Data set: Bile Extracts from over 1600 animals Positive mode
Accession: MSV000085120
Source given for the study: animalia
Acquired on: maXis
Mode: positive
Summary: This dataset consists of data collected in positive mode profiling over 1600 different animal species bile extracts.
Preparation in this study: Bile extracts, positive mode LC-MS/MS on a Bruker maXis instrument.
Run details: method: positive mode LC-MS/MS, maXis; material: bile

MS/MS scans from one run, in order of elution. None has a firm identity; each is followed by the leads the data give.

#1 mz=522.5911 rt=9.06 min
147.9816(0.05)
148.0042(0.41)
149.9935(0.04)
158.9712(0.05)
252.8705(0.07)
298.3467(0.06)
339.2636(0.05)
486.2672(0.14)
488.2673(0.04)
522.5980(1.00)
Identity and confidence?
Tentative composition C36H76N+. This scan alone may not settle the call.

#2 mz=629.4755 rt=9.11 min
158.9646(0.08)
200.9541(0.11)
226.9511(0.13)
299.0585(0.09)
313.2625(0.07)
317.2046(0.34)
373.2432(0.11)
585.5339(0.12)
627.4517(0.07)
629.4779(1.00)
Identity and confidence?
Composition C37H66NaO6+; not identified further. This scan alone may not settle the call.

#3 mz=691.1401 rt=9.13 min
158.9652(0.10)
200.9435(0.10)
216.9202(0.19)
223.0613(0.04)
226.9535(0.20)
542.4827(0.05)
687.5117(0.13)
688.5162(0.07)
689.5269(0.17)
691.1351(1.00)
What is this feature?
Likely inorganic or metal-containing ion. This scan alone may not settle the call. Confidence 0.78.

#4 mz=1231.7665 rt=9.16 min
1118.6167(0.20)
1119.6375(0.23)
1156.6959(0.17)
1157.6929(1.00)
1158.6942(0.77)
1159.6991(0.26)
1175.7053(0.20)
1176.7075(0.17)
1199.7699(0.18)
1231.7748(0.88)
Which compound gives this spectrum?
Losses from the precursor: C4H8 to 1175.7053. No confident formula. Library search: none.

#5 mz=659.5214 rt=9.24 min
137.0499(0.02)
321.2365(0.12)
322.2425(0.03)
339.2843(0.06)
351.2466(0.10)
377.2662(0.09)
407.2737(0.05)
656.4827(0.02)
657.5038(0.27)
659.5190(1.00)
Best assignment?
Composition C39H72NaO6+; not identified further. This scan alone may not settle the call.

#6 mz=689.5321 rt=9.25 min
226.9534(0.01)
339.2835(0.02)
351.2492(0.32) <C19H36NaO4+>
352.2542(0.07)
353.2493(0.01)
385.2942(0.01)
407.2726(0.08)
408.2837(0.03)
687.5267(0.03)
689.5326(1.00) <precursor>
What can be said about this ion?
Tentative composition C40H74NaO7+. This scan alone may not settle the call. Confidence 0.74.

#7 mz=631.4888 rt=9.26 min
226.9520(0.02)
313.2749(0.04) <C19H37O3+>
319.2231(0.21) <C18H32NaO3+>
320.2262(0.05)
321.2363(0.03)
375.2512(0.08) <C21H36NaO4+>
376.2514(0.02)
629.3846(0.01)
629.4771(0.02)
631.4891(1.00) <precursor>
Best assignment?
Tentative composition C37H68NaO6+.

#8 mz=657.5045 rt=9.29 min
319.2242(0.17) <C18H32NaO3+>
320.2281(0.03)
321.2294(0.04)
339.2897(0.02)
343.2262(0.02)
375.2485(0.07) <C21H36NaO4+>
376.2550(0.02)
377.2613(0.02)
655.4920(0.06)
657.5040(1.00) <precursor>
Which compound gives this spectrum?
Tentative composition C39H70NaO6+.

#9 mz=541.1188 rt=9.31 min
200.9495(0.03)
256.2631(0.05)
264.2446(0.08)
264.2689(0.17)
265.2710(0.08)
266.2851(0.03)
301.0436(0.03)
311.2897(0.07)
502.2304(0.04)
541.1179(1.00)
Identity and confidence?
Likely siloxane background ion. This scan alone may not settle the call. Confidence 0.93.

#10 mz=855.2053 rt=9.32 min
223.0630(0.01) <C11H11O5+>
226.9488(0.01)
299.0606(0.01)
355.0600(0.01)
356.0717(0.01)
357.0556(0.01)
359.0274(0.01) <C13H11O12+>
373.0922(0.01)
430.0845(0.01)
855.2043(1.00) <precursor>
Best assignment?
Tentative composition C42H40NaO18+. This scan alone may not settle the call. Confidence 0.77.

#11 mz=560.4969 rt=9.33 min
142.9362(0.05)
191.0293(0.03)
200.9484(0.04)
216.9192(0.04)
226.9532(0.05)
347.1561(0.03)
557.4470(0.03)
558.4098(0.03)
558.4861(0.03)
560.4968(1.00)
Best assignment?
Likely inorganic or metal-containing ion. This scan alone may not settle the call. Confidence 0.77.

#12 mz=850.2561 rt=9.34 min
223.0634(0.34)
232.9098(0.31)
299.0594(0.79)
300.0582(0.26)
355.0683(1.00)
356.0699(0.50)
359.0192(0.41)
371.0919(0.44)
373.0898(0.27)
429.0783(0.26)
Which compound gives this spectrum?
Likely siloxane background ion. This scan alone may not settle the call. Confidence 0.90.

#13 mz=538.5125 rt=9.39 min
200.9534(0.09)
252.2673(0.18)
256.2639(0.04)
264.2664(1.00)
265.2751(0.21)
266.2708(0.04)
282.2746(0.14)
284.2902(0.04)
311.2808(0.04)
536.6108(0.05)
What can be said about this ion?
Composition C34H68NO3+; not identified further. This scan alone may not settle the call.

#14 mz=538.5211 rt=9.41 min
158.9415(0.06)
167.0615(0.05)
200.9524(0.14)
252.2667(0.20)
256.2708(0.08)
264.1856(0.05)
264.2674(1.00) <C18H34N+>
265.2691(0.22)
282.2768(0.22)
283.2787(0.05)
Annotation?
Likely the lipid Cer 34:1;O2 (C34H67NO3, [M+H]+). This scan alone may not settle the call. Confidence 0.71.

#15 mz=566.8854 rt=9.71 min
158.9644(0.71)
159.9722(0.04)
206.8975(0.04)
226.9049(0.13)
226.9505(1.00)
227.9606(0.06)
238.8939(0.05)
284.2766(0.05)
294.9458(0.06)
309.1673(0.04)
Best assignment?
Likely inorganic or metal-containing ion. Confidence 0.80.

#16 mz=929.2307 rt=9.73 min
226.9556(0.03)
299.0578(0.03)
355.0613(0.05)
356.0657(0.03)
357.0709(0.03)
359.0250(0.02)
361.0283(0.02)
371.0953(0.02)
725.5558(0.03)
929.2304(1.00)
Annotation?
Likely siloxane background ion. This scan alone may not settle the call. Confidence 0.87.

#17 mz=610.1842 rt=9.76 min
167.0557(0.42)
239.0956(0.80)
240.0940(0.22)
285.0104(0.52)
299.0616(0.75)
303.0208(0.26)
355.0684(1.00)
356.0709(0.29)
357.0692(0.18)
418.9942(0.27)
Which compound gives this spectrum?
Likely siloxane background ion. Confidence 0.95.

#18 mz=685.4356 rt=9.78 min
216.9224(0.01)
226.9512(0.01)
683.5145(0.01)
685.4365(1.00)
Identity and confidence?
Composition C42H63NaO4P+; not identified further. This ion alone may not settle the call.

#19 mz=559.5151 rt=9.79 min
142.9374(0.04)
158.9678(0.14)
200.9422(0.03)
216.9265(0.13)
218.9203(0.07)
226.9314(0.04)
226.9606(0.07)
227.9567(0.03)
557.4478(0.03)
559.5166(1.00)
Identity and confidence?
Likely inorganic or metal-containing ion. This scan alone may not settle the call. Confidence 0.74.

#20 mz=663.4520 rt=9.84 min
311.2839(0.09)
383.1422(0.11) <C22H24O4P+>
439.1998(0.45)
440.2021(0.17)
495.1593(0.07)
495.2626(1.00) <C30H40O4P+ (loss of C12H24)>
496.2697(0.30)
551.3293(0.54) <C34H48O4P+ (loss of C8H16)>
552.3270(0.22)
607.3868(0.22) <C38H56O4P+ (loss of C4H8)>
Annotation?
Likely Tris(2,4-di-tert-butylphenyl)phosphate, CC(C)(C)c1ccc(OP(=O)(Oc2ccc(C(C)(C)C)cc2C(C)(C)C)Oc2ccc(C(C)(C)C)cc2C(C)(C)C)c(C(C)(C)C)c1 (C42H63O4P, [M+H]+). Confidence 0.82.
Ranked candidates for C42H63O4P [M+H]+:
  Tris(2,4-di-tert-butylphenyl)phosphate, CC(C)(C)c1ccc(OP(=O)(Oc2ccc(C(C)(C)C)cc2C(C)(C)C)Oc2ccc(C(C)(C)C)cc2C(C)(C)C)c(C(C)(C)C)c1 (0.82)
  other (0.18)

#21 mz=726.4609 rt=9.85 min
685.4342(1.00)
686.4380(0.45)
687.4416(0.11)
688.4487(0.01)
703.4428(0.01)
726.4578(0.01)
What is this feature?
Tentative composition C32H74NO12P2+. This ion alone may not settle the call.

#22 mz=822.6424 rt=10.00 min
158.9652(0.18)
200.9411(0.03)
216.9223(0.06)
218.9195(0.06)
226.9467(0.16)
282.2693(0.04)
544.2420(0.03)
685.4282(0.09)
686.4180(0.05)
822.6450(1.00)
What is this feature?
Tentative composition C46H89NNaO9+. This scan alone may not settle the call.

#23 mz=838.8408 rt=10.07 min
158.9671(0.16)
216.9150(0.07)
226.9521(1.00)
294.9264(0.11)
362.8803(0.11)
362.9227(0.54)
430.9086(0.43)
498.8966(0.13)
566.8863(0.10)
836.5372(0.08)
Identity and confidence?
Reads as salt cluster ion (C12H12O24Na13+). Confidence 0.71.

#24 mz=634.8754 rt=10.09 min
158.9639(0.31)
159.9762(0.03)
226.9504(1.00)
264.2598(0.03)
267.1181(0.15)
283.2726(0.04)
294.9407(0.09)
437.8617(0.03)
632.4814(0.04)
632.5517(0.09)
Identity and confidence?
Likely inorganic or metal-containing ion. Confidence 0.80.

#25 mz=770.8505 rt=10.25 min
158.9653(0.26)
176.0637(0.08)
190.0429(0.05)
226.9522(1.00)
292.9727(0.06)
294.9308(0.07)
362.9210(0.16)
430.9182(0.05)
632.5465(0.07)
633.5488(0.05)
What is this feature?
Reads as salt cluster ion (C11H7O18F6Na10+). Confidence 0.90.

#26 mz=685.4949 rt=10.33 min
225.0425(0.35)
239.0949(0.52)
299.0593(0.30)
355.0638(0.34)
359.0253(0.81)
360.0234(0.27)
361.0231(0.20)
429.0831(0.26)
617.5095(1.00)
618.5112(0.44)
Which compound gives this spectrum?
Likely siloxane background ion. This scan alone may not settle the call. Confidence 0.91.

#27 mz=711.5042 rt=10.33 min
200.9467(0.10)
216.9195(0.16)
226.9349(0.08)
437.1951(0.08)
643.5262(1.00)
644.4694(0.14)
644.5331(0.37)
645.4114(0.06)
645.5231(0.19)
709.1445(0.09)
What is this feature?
Formula candidates: C37H73N2NaO7P+ (score 0.11, explains 67%). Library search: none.

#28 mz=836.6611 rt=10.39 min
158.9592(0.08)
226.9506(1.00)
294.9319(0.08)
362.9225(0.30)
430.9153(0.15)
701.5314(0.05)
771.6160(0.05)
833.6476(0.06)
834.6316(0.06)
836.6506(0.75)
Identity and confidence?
Composition C47H91NNaO9+; not identified further. This ion alone may not settle the call. Much of the strong signal is not assigned to this ion.

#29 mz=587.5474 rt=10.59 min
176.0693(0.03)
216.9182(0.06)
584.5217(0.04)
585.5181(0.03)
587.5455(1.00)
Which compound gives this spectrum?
Likely inorganic or metal-containing ion. This scan alone may not settle the call. Confidence 0.75.

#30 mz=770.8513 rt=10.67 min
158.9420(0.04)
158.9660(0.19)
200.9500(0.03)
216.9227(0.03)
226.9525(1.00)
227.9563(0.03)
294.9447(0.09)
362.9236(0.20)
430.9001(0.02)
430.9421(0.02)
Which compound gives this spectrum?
Reads as salt cluster ion (C11H7O18F6Na10+). This scan alone may not settle the call. Confidence 0.88.

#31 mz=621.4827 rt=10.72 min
158.9682(0.10)
216.9260(0.20)
226.9507(0.17)
253.0970(0.11)
253.1403(1.00) <C12H22NaO4+>
254.1409(0.09)
264.2664(0.09)
477.9862(0.13)
540.0087(0.30)
621.4863(0.26) <precursor>
What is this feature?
Ion C39H66NaO4+, likely [M+Na]+ of C39H66O4; structure open. Class: Steroids and steroid derivatives. This scan alone may not settle the call. Confidence 0.74.
Ranked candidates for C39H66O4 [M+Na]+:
  CC(C)CCCC(C)C1CCC2C3CC=C4CC(OC(=O)CCCCCCCCCCC(=O)O)CCC4(C)C3CCC12C (0.23)
  CCOC(=O)CCCCCCCCC(=O)OC1CCC2(C)C(=CCC3C2CCC2(C)C(C(C)CCCC(C)C)CCC32)C1 (0.13)
  CCC1CC(C)OC(CCCCC(=O)OC2CCC3(C)C(=CCC4C3CCC3(C)C(C(C)CCCC(C)C)CCC43)C2)O1 (0.05)
  other (0.59)

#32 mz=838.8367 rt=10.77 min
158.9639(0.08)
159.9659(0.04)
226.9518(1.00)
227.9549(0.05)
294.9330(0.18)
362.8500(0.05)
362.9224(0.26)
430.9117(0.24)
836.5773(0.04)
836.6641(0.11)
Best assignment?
Reads as salt cluster ion (C12H8O20F6Na11+). Confidence 0.89.

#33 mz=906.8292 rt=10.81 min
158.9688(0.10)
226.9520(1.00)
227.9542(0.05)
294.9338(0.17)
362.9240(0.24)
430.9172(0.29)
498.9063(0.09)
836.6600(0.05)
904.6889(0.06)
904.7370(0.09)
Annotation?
Reads as salt cluster ion (C13H9O22F6Na12+). This scan alone may not settle the call. Confidence 0.79.

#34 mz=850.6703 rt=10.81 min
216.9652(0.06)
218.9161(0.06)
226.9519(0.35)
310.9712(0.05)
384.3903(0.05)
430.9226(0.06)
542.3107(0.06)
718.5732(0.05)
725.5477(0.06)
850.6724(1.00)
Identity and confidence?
Tentative composition C50H93NO7P+. This scan alone may not settle the call.
